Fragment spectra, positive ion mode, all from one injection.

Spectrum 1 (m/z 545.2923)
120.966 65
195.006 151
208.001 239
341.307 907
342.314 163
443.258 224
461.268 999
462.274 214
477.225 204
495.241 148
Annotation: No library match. Tentative formulas, best first: C30H42KN4O3+ (score 0.68, explains 100%). If right, neutral C30H42N4O3, [M+K]+. If C30H42KN4O3+: peaks explained: 477.225 C25H34KN4O3+, 461.268 C26H38KN4O+. Precursor loses C5H8 to 477.225. Observed at 7.0 min.

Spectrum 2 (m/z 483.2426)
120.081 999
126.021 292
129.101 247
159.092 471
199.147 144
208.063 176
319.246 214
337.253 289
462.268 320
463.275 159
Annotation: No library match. Formula: undetermined. Observed at 3.9 min.

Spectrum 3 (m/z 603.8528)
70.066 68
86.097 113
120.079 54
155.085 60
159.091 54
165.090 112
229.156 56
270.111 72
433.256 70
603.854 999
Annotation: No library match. Formula: undetermined. By mass alone: 86.097 C5H12N+, 70.066 C4H8N+. Observed at 3.9 min.

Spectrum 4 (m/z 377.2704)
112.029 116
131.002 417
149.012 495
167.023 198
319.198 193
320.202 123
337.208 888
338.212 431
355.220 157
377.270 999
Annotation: Ion formula C21H38NaO4+; adduct and structure open. Another ion of the same compound would help confirm this. Much of the strong signal is not assigned to this ion. Observed at 7.6 min.

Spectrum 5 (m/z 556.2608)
139.111 113 C9H15O+
151.075 804 C9H11O2+
191.108 404 C12H15O2+
230.158 999 C12H24NOS+
231.161 113
242.158 197 C13H24NOS+
271.172 186
289.183 118
380.228 553
381.229 153
Annotation: C27H42NO9S+; most likely C27H41NO9S as [M+H]+. No structure assigned. Observed at 4.7 min.
Structure candidates for C27H41NO9S [M+H]+, most likely first: CSCCNC(=O)C(C)CCCC1(C)CCc2cc(OC3OC(C(=O)O)C(O)C(O)C3O)c(C)c(C)c2O1 (in silico) (0.17); other (0.83)

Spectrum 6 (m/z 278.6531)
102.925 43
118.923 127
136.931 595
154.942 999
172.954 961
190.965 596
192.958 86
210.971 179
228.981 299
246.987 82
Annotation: Reads as inorganic or metal-containing ion. Observed at 7.1 min.

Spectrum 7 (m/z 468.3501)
98.985 159 H4O4P+
155.011 131 C3H8O5P+
173.021 111 C3H10O6P+
294.319 999 C20H40N+ loss of C3H11O6P
295.320 206
303.186 106
312.328 262 C20H42NO+ loss of C3H9O5P
327.329 81 C21H43O2+ loss of C2H8NO4P
448.325 83
466.333 87
Annotation: Likely the lipid LPE O-18:0 (C23H50NO6P, [M+H]+). Observed at 7.2 min.

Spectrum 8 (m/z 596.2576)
126.022 120 C2H8NO3S+
208.064 99 C7H14NO4S+
227.144 128 C16H19O+
319.244 139
337.254 437
338.257 122
462.269 999
463.273 301
554.247 260 C24H44NO9S2+ loss of C2H2O
555.251 73
Annotation: Tentatively 3-Sulfocholyltaurine, CC(CCC(=O)NCCS(=O)(=O)O)C1CCC2C3C(O)CC4CC(OS(=O)(=O)O)CCC4(C)C3CC(O)C12C or a related isomer (C26H45NO10S2, [M+H]+). Class: Steroids and steroid derivatives. Observed at 4.0 min.
Structure candidates for C26H45NO10S2 [M+H]+, most likely first: 3-Sulfocholyltaurine, CC(CCC(=O)NCCS(=O)(=O)O)C1CCC2C3C(O)CC4CC(OS(=O)(=O)O)CCC4(C)C3CC(O)C12C (0.40); CC(CCC(=O)NCCS(=O)(=O)O)C1CCC2C3C(OS(=O)(=O)O)CC4CC(O)CCC4(C)C3CC(O)C12C (0.13); CC(CCC(=O)NCCS(=O)(=O)O)C1CCC2C3C(OS(=O)(=O)O)C(O)C4CC(O)CCC4(C)C3CCC12C (0.06); other (0.41)

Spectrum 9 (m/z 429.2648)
121.102 252 C9H13+
131.084 299
147.117 292 C11H15+
159.117 339 C12H15+
161.133 304 C12H17+
173.135 245
199.147 277
213.165 363 C16H21+
355.266 999 C24H35O2+ loss of H3NaO3
356.274 388
Annotation: C24H38NaO5+; most likely C24H38O5 as [M+Na]+. No structure assigned. Class: Steroids and steroid derivatives. Observed at 4.9 min.
Structure candidates for C24H38O5 [M+Na]+, most likely first: 3-Dehydrocholic acid, CC(CCC(=O)O)C1CCC2C3C(O)CC4CC(=O)CCC4(C)C3CC(O)C12C (0.30); 6alpha,7alpha-Dihydroxy-3-oxo-5beta-cholan-24-oic Acid, CC(CCC(=O)O)C1CCC2C3C(O)C(O)C4CC(=O)CCC4(C)C3CCC12C (0.16); CC1CC(=O)C(C)(CCC(=O)O)C2CCC3(C)C(C(C)CCC(=O)O)CCC3C12 (0.06); other (0.48)

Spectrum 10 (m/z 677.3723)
86.097 103 C5H12N+
120.081 239
155.082 394 C7H11N2O2+
297.128 247
302.151 290
451.202 999
452.204 285
536.239 598 C26H38N3O7S+ loss of C7H15N3
537.244 213
554.245 144
Annotation: C33H53N6O7S+; most likely C33H52N6O7S as [M+H]+. No structure assigned. Class: Polypeptides. Observed at 3.9 min.

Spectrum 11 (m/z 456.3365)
85.027 330 C4H5O2+
109.100 86 C8H13+
135.117 154 C10H15+
144.102 185 C7H14NO2+
159.120 52
165.130 58
277.215 253 C18H29O2+ loss of C7H17NO4
361.237 78 C22H33O4+ loss of C3H13NO2
379.248 127 C22H35O5+ loss of C3H11NO
456.337 999 C25H46NO6+ (precursor)
Annotation: Best ion formula, uncertain: C25H46NO6+. Observed at 5.5 min.

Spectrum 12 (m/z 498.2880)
88.040 49 C3H6NO2+
98.985 54 H4O4P+
155.011 117 C3H8O5P+
173.023 95
184.075 128
239.241 46
313.277 999 C19H37O3+ loss of C3H8NO6P
314.280 196
326.274 102
327.278 46
Annotation: Likely the lipid LPS 16:0 (C22H44NO9P, [M+H]+). Observed at 6.4 min.

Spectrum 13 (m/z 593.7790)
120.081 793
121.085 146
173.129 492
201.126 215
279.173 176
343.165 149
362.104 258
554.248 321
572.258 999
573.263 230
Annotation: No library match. Formula: undetermined. Observed at 4.4 min.

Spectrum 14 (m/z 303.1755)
86.989 111 C3H3OS+
112.042 70
116.018 110 C4H6NOS+ loss of C10H21NO2
116.053 246 C5H10NS+ loss of C9H17NO3
142.161 289 C9H20N+ loss of C5H7NO3S
154.159 182 C10H20N+ loss of C4H7NO3S
166.159 93 C11H20N+ loss of C3H7NO3S
183.120 78 C11H19S+ loss of C3H8N2O3
200.148 999 C11H22NS+ loss of C3H5NO3
201.151 81
Annotation: Likely 2-[(2-octyl-1,3-thiazolidine-4-carbonyl)amino]acetic acid, CCCCCCCCC1NC(C(=O)NCC(=O)O)CS1 or a close isomer (C14H26N2O3S, [M+H]+). Class: Carboxylic acids and derivatives. Observed at 5.1 min.
Structure candidates for C14H26N2O3S [M+H]+, most likely first: 2-[(2-octyl-1,3-thiazolidine-4-carbonyl)amino]acetic acid, CCCCCCCCC1NC(C(=O)NCC(=O)O)CS1 (0.70); other (0.30)

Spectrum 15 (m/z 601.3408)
98.987 32
155.011 110
173.021 31
261.041 31
267.271 35
335.077 51 C9H20O11P+
341.309 999 C21H41O3+
342.312 277
343.317 25
Annotation: Likely the lipid LPI 18:0 (C27H53O12P, [M+H]+). Observed at 6.9 min.

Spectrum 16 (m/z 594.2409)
126.022 314 C2H8NO3S+
208.064 372 C7H14NO4S+
335.239 871
336.244 230
353.249 203
460.253 716
461.255 216
478.264 999
479.267 321
572.257 486
Annotation: C26H44NO10S2+; most likely C26H43NO10S2 as [M+H]+. No structure assigned. Observed at 3.9 min.
Structure candidates for C26H43NO10S2 [M+H]+, most likely first: CC(CCC(=O)NCCS(=O)(=O)O)C1CCC2C3C(=O)CC4CC(OS(=O)(=O)O)CCC4(C)C3CC(O)C12C (in silico) (0.04); CC(CCC(=O)NCCS(=O)(=O)O)C1CCC2C3C(OS(=O)(=O)O)CC4CC(=O)CCC4(C)C3CC(O)C12C (in silico) (0.03); CC(CCC(=O)NCCS(=O)(=O)O)C1CCC2C3C(O)CC4CC(=O)CCC4(C)C3CC(OS(=O)(=O)O)C12C (in silico) (0.03); other (0.90)

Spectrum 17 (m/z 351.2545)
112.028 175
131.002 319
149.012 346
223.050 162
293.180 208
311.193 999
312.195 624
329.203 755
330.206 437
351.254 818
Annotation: Ion formula C19H36NaO4+; adduct and structure open. Another ion of the same compound would help confirm this. Much of the strong signal is not assigned to this ion. Observed at 7.4 min.

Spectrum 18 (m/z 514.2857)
126.022 523 C2H8NO3S+
227.145 251
307.242 329 C23H31+
317.229 296
325.256 320
335.240 999
336.242 348
353.249 532
460.255 447 C26H38NO4S+ loss of 3 H2O
478.265 431 C26H40NO5S+ loss of 2 H2O
Annotation: Tentatively 7-oxo-taurodeoxycholate, CC(CCC(=O)NCCS(=O)(=O)O)C1CCC2C3C(=O)CC4CC(O)CCC4(C)C3CC(O)C12C (C26H43NO7S, [M+H]+). Observed at 4.1 min.
Structure candidates for C26H43NO7S [M+H]+, most likely first: 7-oxo-taurodeoxycholate, CC(CCC(=O)NCCS(=O)(=O)O)C1CCC2C3C(=O)CC4CC(O)CCC4(C)C3CC(O)C12C (0.68); other (0.32)

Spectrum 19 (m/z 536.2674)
120.081 135
148.004 999
393.243 113
411.252 487
412.257 185
500.248 193
501.253 84
518.258 337 C26H41NNaO6S+ loss of H2O
519.266 88
536.266 237 C26H43NNaO7S+ (precursor)
Annotation: Tentatively CC(CCC(=O)NCCS(=O)(=O)O)C1CCC2C3C(O)CC4CC(O)CCC4(C)C3CC(=O)C12C or a related isomer (C26H43NO7S, [M+Na]+). Class: Steroids and steroid derivatives. Observed at 4.1 min.

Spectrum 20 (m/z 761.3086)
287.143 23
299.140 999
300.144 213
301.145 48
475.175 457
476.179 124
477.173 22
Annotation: Tentatively Bilirubin glucuronide, C=CC1=C(C)C(=Cc2[nH]c(Cc3[nH]c(C=C4NC(=O)C(C)=C4C=C)c(C)c3CCC(=O)O)c(CCC(=O)OC3OC(C(=O)O)C(O)C(O)C3O)c2C)NC1=O or a related isomer (C39H44N4O12, [M+H]+). Class: Tetrapyrroles and derivatives. Observed at 5.6 min.
Structure candidates for C39H44N4O12 [M+H]+, most likely first: Bilirubin glucuronide, C=CC1=C(C)C(=Cc2[nH]c(Cc3[nH]c(C=C4NC(=O)C(C)=C4C=C)c(C)c3CCC(=O)O)c(CCC(=O)OC3OC(C(=O)O)C(O)C(O)C3O)c2C)NC1=O (0.23); mono(glucosyluronic acid)bilirubin, C=CC1=C(C)C(=Cc2[nH]c(Cc3[nH]c(C=C4NC(=O)C(C)=C4C=C)c(C)c3CCC(=O)OC3OC(C(=O)O)C(O)C(O)C3O)c(CCC(=O)O)c2C)NC1=O (0.21); C=CC1=C(C)C(=Cc2[nH]c(Cc3[nH]c(C=C4NC(=O)C(C)=C4C=C)c(C)c3CCC(=O)O)c(CCC(=O)OC3C(O)C(O)OC(C(=O)O)C3O)c2C)NC1=O (0.03); C=CC1=C(C)C(=Cc2[nH]c(Cc3[nH]c(C=C4NC(=O)C(C)=C4C=C)c(C)c3CCC(=O)O)c(CCC(=O)OC3C(O)OC(C(=O)O)C(O)C3O)c2C)NC1=O (0.03); other (0.50)

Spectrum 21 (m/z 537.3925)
130.085 173 C6H12NO2+
147.113 308 C6H15N2O2+
148.003 218
337.255 237 C17H37O6+
411.253 363 C21H35N2O6+ loss of C9H18
483.360 569 C30H47N2O3+ loss of 3 H2O
484.361 196
501.370 412 C30H49N2O4+ loss of 2 H2O
519.380 275 C30H51N2O5+ loss of H2O
537.393 999 C30H53N2O6+ (precursor)
Annotation: Likely Lys-CA, CC(CCC(=O)NC(CCCCN)C(=O)O)C1CCC2C3C(O)CC4CC(O)CCC4(C)C3CC(O)C12C or a close isomer (C30H52N2O6, [M+H]+). Class: Steroids and steroid derivatives. Observed at 4.3 min.
Structure candidates for C30H52N2O6 [M+H]+, most likely first: Lys-CA, CC(CCC(=O)NC(CCCCN)C(=O)O)C1CCC2C3C(O)CC4CC(O)CCC4(C)C3CC(O)C12C (0.30); other (0.70)

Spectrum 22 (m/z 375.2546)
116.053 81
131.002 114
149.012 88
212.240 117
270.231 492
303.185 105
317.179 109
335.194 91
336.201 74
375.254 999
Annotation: Ion formula C21H36NaO4+; adduct and structure open. Another ion of the same compound would help confirm this. Observed at 7.2 min.

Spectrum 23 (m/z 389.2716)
133.102 240 C10H13+
145.103 257 C11H13+
157.101 221 C12H13+
197.134 279 C15H17+ loss of C9H20O4
227.145 264 C16H19O+ loss of C8H18O3
245.155 258 C16H21O2+ loss of C8H16O2
317.228 293 C24H29+ loss of H8O4
335.240 775 C24H31O+ loss of 3 H2O
353.250 999 C24H33O2+ loss of 2 H2O
371.261 294 C24H35O3+ loss of H2O
Annotation: [M+H-H2O]+ of C24H38O5, probably 7-Ketodeoxycholic acid, CC(CCC(=O)O)C1CCC2C3C(=O)CC4CC(O)CCC4(C)C3CC(O)C12C. Observed at 4.9 min.
Structure candidates, most likely first: 7-Ketodeoxycholic acid, CC(CCC(=O)O)C1CCC2C3C(=O)CC4CC(O)CCC4(C)C3CC(O)C12C as [M+H-H2O]+ (0.74); 9(11),(5beta)-Cholenic acid-3alpha-ol-12-one, CC(CCC(=O)O)C1CCC2C3CCC4CC(O)CCC4(C)C3=CC(=O)C12C as [M+H]+ (0.04); other (0.22)

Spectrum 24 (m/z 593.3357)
343.167 788
344.175 999 C22H22N3O+
345.177 188
468.251 190
469.257 157 C28H37O6+ loss of C5H8N4
470.259 40
570.240 107
571.250 42
591.319 66
593.336 277 C33H45N4O6+ (precursor)
Annotation: C33H45N4O6+; most likely C33H44N4O6 as [M+H]+. No structure assigned. Class: Tetrapyrroles and derivatives. Observed at 4.1 min.
Structure candidates for C33H44N4O6 [M+H]+, most likely first: CCC1=C(C)C(=O)NC1CC1=NC(=Cc2[nH]c(CC3NC(=O)C(CC)C3C)c(C)c2CCC(=O)O)C(CCC(=O)O)=C1C (in silico) (0.12); CCC=C(C)C(Cc1[nH]c(C=C2N=C(CC3NC(=O)C(C)=C3CC)C(C)=C2CCC(=O)O)c(CCC(=O)O)c1C)NC=O (0.04); other (0.84)

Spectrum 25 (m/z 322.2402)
136.076 62 C8H10NO+ loss of C11H22O2
179.130 81
262.218 47 C17H28NO+ loss of C2H4O2
290.215 402 C18H28NO2+ loss of CH4O
291.216 49
322.240 999 C19H32NO3+ (precursor)
Annotation: Tentatively methyl 12-(5-hydroxy-6-methyl-2-pyridinyl)dodecanoate, COC(=O)CCCCCCCCCCCc1ccc(O)c(C)n1 or a related isomer (C19H31NO3, [M+H]+). Observed at 4.8 min.
Structure candidates for C19H31NO3 [M+H]+, most likely first: methyl 12-(5-hydroxy-6-methyl-2-pyridinyl)dodecanoate, COC(=O)CCCCCCCCCCCc1ccc(O)c(C)n1 (0.27); other (0.73)

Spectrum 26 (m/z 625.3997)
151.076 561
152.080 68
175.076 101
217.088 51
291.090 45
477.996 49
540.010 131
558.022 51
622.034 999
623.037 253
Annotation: C34H57O10+; most likely C34H56O10 as [M+H]+. No structure assigned. Much of the strong signal is not assigned to this ion. Observed at 6.4 min.

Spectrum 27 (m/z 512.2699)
126.022 999 C2H8NO3S+
147.116 123 C11H15+
159.117 216 C12H15+
161.132 186 C12H17+
208.064 155 C7H14NO4S+
319.243 218
337.254 664
355.265 347
462.269 506
480.280 281
Annotation: Best ion formula, uncertain: C26H42NO7S+. Observed at 4.0 min.

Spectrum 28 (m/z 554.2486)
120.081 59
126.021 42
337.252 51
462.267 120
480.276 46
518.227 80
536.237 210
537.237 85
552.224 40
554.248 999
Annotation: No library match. Tentative formulas, best first: C27H40NO9S+ (score 0.12, explains 90%). Precursor loses H2O to 536.237, 2 H2O to 518.227. Observed at 4.0 min.

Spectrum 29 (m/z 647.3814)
151.076 84 C9H11O2+
471.349 999
472.352 337
473.352 34
647.383 216 C34H56NaO10+ (precursor)
Annotation: C34H56NaO10+; most likely C34H56O10 as [M+Na]+. No structure assigned. Observed at 6.4 min.

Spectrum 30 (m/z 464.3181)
95.083 33
98.984 52 H4O4P+
155.011 49 C3H8O5P+
292.302 999 C20H38N+ loss of C3H9O6P
293.306 261
310.313 257 C20H40NO+ loss of C3H7O5P
311.313 55
327.291 46 C20H39O3+ loss of C3H8NO3P
390.275 66 C20H41NO4P+ loss of C3H6O2
464.315 135 C23H47NO6P+ (precursor)
Annotation: A weak lead: LPE O-18:2, C23H46NO6P, [M+H]+. This scan alone may not settle the call. Observed at 6.8 min.

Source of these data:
Sample origin: Mus musculus
MS platform: impact
Study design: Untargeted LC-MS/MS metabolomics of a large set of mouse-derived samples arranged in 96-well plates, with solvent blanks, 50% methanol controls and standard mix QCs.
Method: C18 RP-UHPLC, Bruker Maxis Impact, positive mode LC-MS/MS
